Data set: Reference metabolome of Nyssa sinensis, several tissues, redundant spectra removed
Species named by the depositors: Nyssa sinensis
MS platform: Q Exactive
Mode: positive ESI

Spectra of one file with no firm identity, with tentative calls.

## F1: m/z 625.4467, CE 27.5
55.0552 (32, C4H7+), 67.0551 (48, C5H7+), 69.0707 (21, C5H9+), 79.0550 (35, C6H7+), 81.0707 (51, C6H9+), 83.0862 (17, C6H11+), 91.0549 (30, C7H7+), 93.0705 (36, C7H9+), 95.0861 (28, C7H11+), 97.1018 (15, C7H13+), 105.0704 (30, C8H9+), 107.0860 (27, C8H11+), 109.1016 (15, C8H13+), 117.0703 (16, C9H9+), 119.0859 (26, C9H11+), 121.1015 (12, C9H13+), 123.1171 (12, C9H15+), 125.0962 (12, C8H13O+), 129.0703 (17, C10H9+), 131.0859 (20, C10H11+), 133.1015 (20, C10H13+), 143.0857 (23, C11H11+), 145.1014 (22, C11H13+), 147.1172 (11, C11H15+), 155.0856 (16, C12H11+), 157.1014 (24, C12H13+), 159.1171 (18, C12H15+), 169.1015 (20, C13H13+), 171.1169 (20, C13H15+), 173.1326 (12, C13H17+), 183.1171 (21, C14H15+), 185.1325 (14, C14H17+), 197.1333 (13, C15H17+), 513.3572 (11, C32H49O5+), 607.4373 (38, C39H59O5+ (H2O lost)), 625.4477 (100, precursor)
Result: Ion formula probably C39H61O6+. (p = 0.81)

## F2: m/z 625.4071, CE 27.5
55.0550 (1, C4H7+), 67.0550 (2, C5H7+), 79.0549 (1, C6H7+), 81.0704 (1, C6H9+), 91.0548 (1, C7H7+), 93.0706 (1, C7H9+), 95.0859 (1, C7H11+), 105.0704 (1, C8H9+), 107.0864 (1, C8H11+), 119.0853 (1, C9H11+), 131.0859 (1, C10H11+), 275.2004 (1, C18H27O2+), 315.1934 (2, C18H28NaO3+), 333.2037 (5, C18H30NaO4+), 368.1648 (1), 449.2259 (1), 462.2373 (1), 537.2636 (1), 564.2590 (1), 565.2637 (1), 597.2864 (1), 607.2857 (2), 625.4068 (100, precursor)
Result: Ion formula probably C36H58NaO7+. (p = 0.75)

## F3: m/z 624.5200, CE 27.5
57.0707 (54, C4H9+), 67.0551 (56, C5H7+), 69.0709 (28, C5H9+), 71.0866 (44, C5H11+), 79.0551 (36, C6H7+), 81.0706 (38, C6H9+), 85.1017 (20, C6H13+), 91.0546 (41, C7H7+), 95.0861 (55, C7H11+), 97.0385 (27), 99.0589 (26), 105.0702 (35, C8H9+), 107.0858 (30, C8H11+), 109.1015 (29, C8H13+), 119.0858 (42, C9H11+), 131.0854 (25, C10H11+), 133.1016 (27, C10H13+), 147.1164 (42, C11H15+), 161.1329 (34, C12H17+), 202.8630 (24), 226.8654 (24), 259.2060 (100, C18H27O+), 266.7119 (27), 313.2740 (96, C19H37O3+), 333.2436 (56, C21H33O3+)
Result: Ion formula probably C37H70NO6+.

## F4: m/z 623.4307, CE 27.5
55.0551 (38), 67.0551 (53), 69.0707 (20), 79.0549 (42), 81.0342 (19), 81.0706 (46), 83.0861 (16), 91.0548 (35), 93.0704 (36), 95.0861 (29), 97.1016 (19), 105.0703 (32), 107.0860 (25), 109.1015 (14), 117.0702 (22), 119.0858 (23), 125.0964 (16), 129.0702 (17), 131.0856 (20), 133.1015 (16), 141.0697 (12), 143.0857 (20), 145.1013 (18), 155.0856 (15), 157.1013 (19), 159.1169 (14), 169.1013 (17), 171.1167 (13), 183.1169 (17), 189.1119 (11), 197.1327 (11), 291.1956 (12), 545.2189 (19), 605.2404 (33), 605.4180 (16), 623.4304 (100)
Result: Fragments with one fitting formula: 171.1167 C13H15+, 169.1013 C13H13+, 159.1169 C12H15+, 157.1013 C12H13+, 155.0856 C12H11+, 145.1013 C11H13+, 143.0857 C11H11+, 141.0697 C11H9+, 133.1015 C10H13+, 131.0856 C10H11+, 129.0702 C10H9+, 125.0964 C8H13O+, 119.0858 C9H11+, 117.0702 C9H9+, 109.1015 C8H13+, 107.0860 C8H11+, 105.0703 C8H9+, 97.1016 C7H13+, 95.0861 C7H11+, 93.0704 C7H9+, 91.0548 C7H7+, 83.0861 C6H11+, 81.0706 C6H9+, 81.0342 C5H5O+, 79.0549 C6H7+.

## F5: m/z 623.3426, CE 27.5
53.0395 (14, C4H5+), 55.0551 (35, C4H7+), 67.0550 (66, C5H7+), 69.0342 (27, C4H5O+), 69.0706 (22, C5H9+), 79.0549 (54, C6H7+), 81.0342 (100, C5H5O+), 81.0705 (83, C6H9+), 83.0499 (25, C5H7O+), 83.0862 (24, C6H11+), 85.0290 (21, C4H5O2+), 91.0548 (56, C7H7+), 93.0704 (51, C7H9+), 95.0496 (31, C6H7O+), 95.0860 (24, C7H11+), 97.0290 (19, C5H5O2+), 105.0703 (34, C8H9+), 107.0496 (14, C7H7O+), 107.0860 (29, C8H11+), 109.0287 (19, C6H5O2+), 111.0445 (16, C6H7O2+), 117.0702 (13, C9H9+), 119.0859 (23, C9H11+), 121.1015 (22, C9H13+), 131.0857 (23, C10H11+), 133.1016 (17, C10H13+), 147.1169 (22, C11H15+), 149.1321 (13, C11H17+), 157.1012 (15, C12H13+), 193.1225 (38, C12H17O2+), 195.1382 (12, C12H19O2+), 211.1326 (45, C12H19O3+), 269.1750 (12, C15H25O4+), 461.2897 (26, C27H41O6+), 479.3029 (18, C27H43O7+), 623.3422 (76, precursor)
Result: Ion formula probably C33H51O11+. (p = 0.56)

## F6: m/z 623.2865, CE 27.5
55.0552 (3, C4H7+), 67.0551 (4, C5H7+), 69.0706 (2, C5H9+), 79.0549 (4, C6H7+), 81.0706 (5, C6H9+), 91.0548 (4, C7H7+), 93.0704 (3, C7H9+), 97.1018 (2, C7H13+), 105.0702 (3, C8H9+), 107.0861 (2, C8H11+), 117.0701 (2, C9H9+), 119.0861 (4, C9H11+), 145.0647 (3, C10H9O+), 271.1705 (4, C18H23O2+), 389.1767 (3), 391.1912 (3), 403.1954 (3, C29H25NO+•), 404.2022 (2, C29H26NO+), 405.2072 (9), 417.1624 (6), 417.2148 (2, C21H29N4O5+), 418.1765 (4, C24H24N3O4+), 419.1833 (3, C24H25N3O4+•), 431.1826 (6), 432.1938 (8), 433.2017 (9), 445.2064 (3), 449.2355 (2, C29H29N4O+), 461.1979 (2), 463.2149 (2, C29H27N4O2+), 476.2209 (6), 477.2350 (5, C35H29N2+), 519.2390 (21, C32H31N4O3+), 563.2656 (13, C34H35N4O4+ (C2H4O2 lost)), 579.2601 (5, C34H35N4O5+ (C2H4O lost)), 623.2866 (100, precursor)
Result: Ion formula probably C36H39N4O6+. (p = 0.51)

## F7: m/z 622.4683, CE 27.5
55.0551 (59, C4H7+), 57.0706 (19, C4H9+), 67.0551 (100, C5H7+), 69.0707 (37, C5H9+), 79.0550 (83, C6H7+), 81.0341 (19, C5H5O+), 81.0706 (89, C6H9+), 83.0497 (21, C5H7O+), 83.0863 (41, C6H11+), 85.1016 (28, C6H13+), 91.0548 (65, C7H7+), 93.0705 (69, C7H9+), 95.0497 (44, C6H7O+), 95.0862 (61, C7H11+), 105.0703 (65, C8H9+), 107.0496 (28, C7H7O+), 107.0861 (51, C8H11+), 109.1015 (29, C8H13+), 113.0965 (34, C7H13O+), 117.0703 (22, C9H9+), 119.0858 (48, C9H11+), 121.1014 (26, C9H13+), 131.0856 (33, C10H11+), 133.1012 (38, C10H13+), 145.1012 (30, C11H13+), 149.0960 (25, C10H13O+), 159.1165 (19, C12H15+), 163.1119 (32, C11H15O+), 165.1277 (39, C11H17O+), 275.2004 (73, C18H27O2+), 277.2156 (49), 291.1938 (17), 293.2105 (38), 295.2273 (47, C18H31O3+), 534.2561 (17), 562.2542 (26)
Result: C36H64NO7+; most likely C36H60O7 as [M+NH4]+. No structure assigned. (p = 0.83)

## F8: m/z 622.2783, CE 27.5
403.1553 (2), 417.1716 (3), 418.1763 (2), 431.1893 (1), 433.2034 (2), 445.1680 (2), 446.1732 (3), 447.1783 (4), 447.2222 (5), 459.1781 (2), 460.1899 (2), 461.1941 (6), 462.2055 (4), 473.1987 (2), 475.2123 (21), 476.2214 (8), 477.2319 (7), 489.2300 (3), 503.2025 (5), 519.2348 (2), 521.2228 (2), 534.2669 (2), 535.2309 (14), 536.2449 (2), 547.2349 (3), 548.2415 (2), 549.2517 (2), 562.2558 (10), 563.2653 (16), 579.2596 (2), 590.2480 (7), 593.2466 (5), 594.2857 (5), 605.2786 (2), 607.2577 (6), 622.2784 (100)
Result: Mass differences fit CO to 594.2857, C6H10O4 to 476.2214.

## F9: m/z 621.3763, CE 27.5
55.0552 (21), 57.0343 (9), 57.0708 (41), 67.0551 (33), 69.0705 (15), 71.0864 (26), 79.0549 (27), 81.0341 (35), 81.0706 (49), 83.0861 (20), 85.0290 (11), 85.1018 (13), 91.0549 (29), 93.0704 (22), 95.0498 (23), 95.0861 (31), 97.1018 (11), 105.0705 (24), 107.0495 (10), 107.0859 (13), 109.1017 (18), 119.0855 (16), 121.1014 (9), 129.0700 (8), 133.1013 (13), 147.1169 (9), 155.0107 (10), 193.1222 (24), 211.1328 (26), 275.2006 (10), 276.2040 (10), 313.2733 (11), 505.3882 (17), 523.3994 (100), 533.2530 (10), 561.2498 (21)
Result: Mass differences fit H3PO4 to 523.3994. Fragments with one fitting formula: 147.1169 C11H15+, 133.1013 C10H13+, 129.0700 C10H9+, 121.1014 C9H13+, 119.0855 C9H11+, 109.1017 C8H13+, 107.0859 C8H11+, 107.0495 C7H7O+, 105.0705 C8H9+, 97.1018 C7H13+, 95.0861 C7H11+, 95.0498 C6H7O+, 93.0704 C7H9+, 91.0549 C7H7+, 85.1018 C6H13+, 85.0290 C4H5O2+, 83.0861 C6H11+, 81.0706 C6H9+, 81.0341 C5H5O+, 79.0549 C6H7+, 69.0705 C5H9+.

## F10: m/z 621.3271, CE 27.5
53.0394 (9, C4H5+), 55.0552 (21, C4H7+), 67.0551 (31, C5H7+), 69.0342 (12, C4H5O+), 79.0549 (36, C6H7+), 81.0342 (100, C5H5O+), 81.0705 (35, C6H9+), 83.0499 (18, C5H7O+), 83.0862 (20, C6H11+), 85.0291 (18, C4H5O2+), 91.0548 (42, C7H7+), 93.0705 (26, C7H9+), 95.0497 (33, C6H7O+), 95.0861 (14, C7H11+), 97.0290 (13, C5H5O2+), 105.0703 (31, C8H9+), 107.0498 (15, C7H7O+), 107.0860 (12, C8H11+), 109.0289 (22, C6H5O2+), 111.0445 (10, C6H7O2+), 117.0702 (9, C9H9+), 119.0859 (22, C9H11+), 121.1013 (10, C9H13+), 127.0393 (10, C6H7O3+), 129.0701 (13, C10H9+), 131.0857 (15, C10H11+), 133.1013 (11, C10H13+), 147.1170 (16, C11H15+), 157.1015 (15, C12H13+), 175.1118 (14, C12H15O+), 193.1225 (36, C12H17O2+), 211.1329 (36, C12H19O3+), 267.1599 (11, C15H23O4+), 301.1434 (10, C18H21O4+), 603.3096 (9), 621.3260 (55, precursor)
Result: Ion formula probably C33H49O11+. (p = 0.77)

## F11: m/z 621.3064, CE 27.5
55.0552 (17, C4H7+), 67.0551 (27, C5H7+), 79.0550 (31, C6H7+), 81.0343 (41, C5H5O+), 81.0706 (23, C6H9+), 91.0549 (31, C7H7+), 93.0706 (16, C7H9+), 95.0498 (20, C6H7O+), 95.0862 (16, C7H11+), 105.0703 (17, C8H9+), 107.0496 (22, C7H7O+), 109.0653 (48, C7H9O+), 121.0652 (14, C8H9O+), 129.0700 (12, C10H9+), 131.0860 (12, C10H11+), 135.0806 (18, C9H11O+), 173.0600 (59, C11H9O2+), 193.1226 (13, C12H17O2+), 197.0596 (11, C13H9O2+), 199.0756 (17, C13H11O2+), 201.0549 (24, C12H9O3+), 213.0551 (21, C13H9O3+), 217.0499 (100, C12H9O4+), 219.1382 (32, C14H19O2+), 225.0555 (20, C14H9O3+), 227.0707 (12, C14H11O3+), 311.1282 (18, C19H19O4+), 329.1388 (56, C19H21O5+), 337.1427 (28), 355.1542 (22, C21H23O5+), 385.1652 (54, C22H25O6+), 411.1800 (13, C24H27O6+), 529.2593 (21, C33H37O6+ (C3H8O3 lost)), 547.2678 (11), 603.2964 (30, C36H43O8+ (H2O lost)), 621.3090 (76, precursor)
Result: Ion formula probably C36H45O9+. (p = 0.59)

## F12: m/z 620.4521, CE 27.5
53.0393 (15, C4H5+), 55.0187 (14, C3H3O+), 55.0551 (46, C4H7+), 67.0551 (71, C5H7+), 69.0708 (32, C5H9+), 79.0549 (62, C6H7+), 81.0706 (80, C6H9+), 83.0496 (19, C5H7O+), 83.0862 (40, C6H11+), 91.0548 (64, C7H7+), 93.0704 (63, C7H9+), 95.0496 (43, C6H7O+), 95.0860 (46, C7H11+), 97.0652 (19, C6H9O+), 97.1015 (19, C7H13+), 105.0703 (67, C8H9+), 107.0492 (15, C7H7O+), 107.0859 (34, C8H11+), 109.1015 (26, C8H13+), 117.0698 (23, C9H9+), 119.0857 (60, C9H11+), 121.1012 (28, C9H13+), 131.0857 (32, C10H11+), 133.1012 (46, C10H13+), 135.1167 (18, C10H15+), 145.1013 (36, C11H13+), 147.1169 (26, C11H15+), 149.0965 (26, C10H13O+), 159.1170 (24, C12H15+), 163.1122 (36, C11H15O+), 223.1327 (17, C13H19O3+), 275.2006 (100, C18H27O2+), 276.2041 (16), 277.2154 (18), 291.1949 (16), 293.2111 (64, C18H29O3+)
Result: Ion formula probably C36H62NO7+. (p = 0.81)

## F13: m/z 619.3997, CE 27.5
55.0551 (8, C4H7+), 67.0552 (9, C5H7+), 69.0708 (9, C5H9+), 79.0551 (11, C6H7+), 81.0707 (22, C6H9+), 91.0549 (21, C7H7+), 93.0705 (16, C7H9+), 95.0862 (25, C7H11+), 105.0703 (18, C8H9+), 107.0497 (17, C7H7O+), 107.0860 (21, C8H11+), 109.1018 (13, C8H13+), 119.0495 (28, C8H7O+), 119.0860 (35, C9H11+), 121.1016 (22, C9H13+), 131.0856 (8, C10H11+), 133.1013 (19, C10H13+), 135.1169 (11, C10H15+), 145.1015 (14, C11H13+), 147.0442 (100, C9H7O2+), 147.1169 (16, C11H15+), 149.1331 (8, C11H17+), 159.1174 (13, C12H15+), 161.1326 (12, C12H17+), 163.1487 (9, C12H19+), 165.0549 (27, C9H9O3+), 173.1325 (8, C13H17+), 175.1484 (15, C13H19+), 177.1638 (14, C13H21+), 187.1483 (11, C14H19+), 189.1640 (27, C14H21+), 201.1637 (23, C15H21+), 203.1797 (32, C15H23+), 213.1634 (8, C16H21+), 215.1797 (18, C16H23+), 437.3425 (31, C30H45O2+)
Result: Tentatively 3-O-cis-Coumaroylmaslinic acid, CC1(C)CCC2(C(=O)O)CCC3(C)C(=CCC4C5(C)CC(O)C(OC(=O)C=Cc6ccc(O)cc6)C(C)(C)C5CCC43C)C2C1 or a related isomer (C39H54O6, [M+H]+). Likely class: Prenol lipids. (p = 0.52).
Possible structures for C39H54O6 [M+H]+ (probability): 17% 3-O-cis-Coumaroylmaslinic acid, CC1(C)CCC2(C(=O)O)CCC3(C)C(=CCC4C5(C)CC(O)C(OC(=O)C=Cc6ccc(O)cc6)C(C)(C)C5CCC43C)C2C1; 9% CC1CCC2(C(=O)O)CCC3(C)C(=CCC4C5(C)CC(O)C(OC(=O)C=Cc6ccc(O)cc6)C(C)(C)C5CCC43C)C2C1C; 74% other

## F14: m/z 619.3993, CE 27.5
55.0551 (42, C4H7+), 67.0550 (47, C5H7+), 69.0707 (22, C5H9+), 79.0550 (62, C6H7+), 81.0706 (96, C6H9+), 83.0861 (24, C6H11+), 91.0550 (38, C7H7+), 93.0704 (42, C7H9+), 95.0498 (51, C6H7O+), 95.0862 (47, C7H11+), 97.1016 (17, C7H13+), 105.0704 (38, C8H9+), 107.0492 (16, C7H7O+), 107.0859 (36, C8H11+), 109.0653 (39, C7H9O+), 109.1015 (20, C8H13+), 119.0495 (27, C8H7O+), 119.0858 (38, C9H11+), 121.0650 (16, C8H9O+), 121.1013 (30, C9H13+), 131.0855 (21, C10H11+), 133.1011 (25, C10H13+), 135.1169 (27, C10H15+), 145.1013 (31, C11H13+), 147.0442 (100, C9H7O2+), 153.0183 (19, C7H5O4+), 159.1174 (15, C12H15+), 163.1120 (18, C11H15O+), 165.0547 (22, C9H9O3+), 189.1124 (17, C9H17O4+), 189.1636 (16, C14H21+), 223.1326 (18, C13H19O3+), 273.1839 (39), 275.1999 (25), 291.1957 (72, C18H27O3+), 293.2121 (52, C18H29O3+)
Result: Ion formula probably C39H55O6+. (p = 0.59)

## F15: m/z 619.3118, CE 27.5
53.0395 (17, C4H5+), 55.0188 (17, C3H3O+), 55.0552 (41, C4H7+), 67.0551 (67, C5H7+), 69.0344 (28, C4H5O+), 69.0707 (18, C5H9+), 79.0550 (61, C6H7+), 81.0343 (100, C5H5O+), 81.0706 (52, C6H9+), 83.0499 (18, C5H7O+), 83.0863 (23, C6H11+), 85.0291 (20, C4H5O2+), 91.0549 (49, C7H7+), 93.0706 (35, C7H9+), 95.0498 (45, C6H7O+), 95.0861 (25, C7H11+), 97.0290 (23, C5H5O2+), 97.1019 (22, C7H13+), 105.0704 (34, C8H9+), 107.0496 (31, C7H7O+), 107.0861 (21, C8H11+), 109.0290 (36, C6H5O2+), 109.1018 (24, C8H13+), 111.0444 (17, C6H7O2+), 117.0704 (20, C9H9+), 119.0859 (27, C9H11+), 125.0965 (19, C8H13O+), 129.0701 (18, C10H9+), 131.0857 (20, C10H11+), 145.0648 (16, C10H9O+), 163.1117 (16, C11H15O+), 193.1227 (18, C12H17O2+), 211.1329 (17, C12H19O3+), 227.1273 (17, C12H19O4+), 601.3020 (26, C33H45O10+ (H2O lost)), 619.3105 (94, precursor)
Result: Ion formula probably C33H47O11+. (p = 0.81)

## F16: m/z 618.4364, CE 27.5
53.0393 (8, C4H5+), 55.0552 (34, C4H7+), 67.0551 (34, C5H7+), 69.0707 (18, C5H9+), 70.0234 (9), 79.0549 (32, C6H7+), 81.0341 (9, C5H5O+), 81.0706 (35, C6H9+), 83.0495 (9, C5H7O+), 83.0862 (32, C6H11+), 91.0548 (36, C7H7+), 93.0705 (30, C7H9+), 95.0497 (40, C6H7O+), 95.0861 (23, C7H11+), 97.1018 (9, C7H13+), 105.0704 (31, C8H9+), 107.0496 (18, C7H7O+), 107.0859 (25, C8H11+), 117.0703 (12, C9H9+), 119.0858 (28, C9H11+), 121.1016 (14, C9H13+), 125.0960 (9, C8H13O+), 131.0854 (14, C10H11+), 133.1014 (23, C10H13+), 145.1013 (20, C11H13+), 147.1173 (11, C11H15+), 149.0961 (23, C10H13O+), 159.1168 (13, C12H15+), 163.1119 (32, C11H15O+), 223.1330 (33, C13H19O3+), 239.1798 (9, C18H23+), 257.1903 (11, C18H25O+), 273.1860 (13, C18H25O2+), 275.2007 (90, C18H27O2+), 291.1954 (100, C18H27O3+), 293.2112 (63, C18H29O3+)
Result: C36H60NO7+; most likely C36H56O7 as [M+NH4]+. No structure assigned. (p = 0.82)
